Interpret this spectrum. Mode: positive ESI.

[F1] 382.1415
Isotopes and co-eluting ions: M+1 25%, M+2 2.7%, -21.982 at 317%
strong (over 25%): [178.0780 [C14H10+•], 179.0858 [C14H11+], 202.2168, 202.2289]
weak (up to 25%): [65.0719, 68.8786, 68.9871, 132.0811 [C9H10N+], 146.0603 [C9H8NO+], 156.0811 [C11H10N+], 171.0923, 204.9867, 304.8631, 304.8841, 323.1190]
What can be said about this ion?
C23H21NNaO3+; most likely C23H21NO3 as [M+Na]+. No structure assigned. Likely class: Fluorenes. Another ion of the same compound would help confirm this. Estimated probability 0.90. Retention 569 s. CE 55.

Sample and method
Organism: Bacteroides fragilis
Instrument: Thermo Q-Exactive HF
Method: Fmoc-derivatization-LC-HRMS
Material: microbial cells
Time: 24 h
Treatment: 13C-labelled inulin tracer
Strain: ATCC 25285
Project: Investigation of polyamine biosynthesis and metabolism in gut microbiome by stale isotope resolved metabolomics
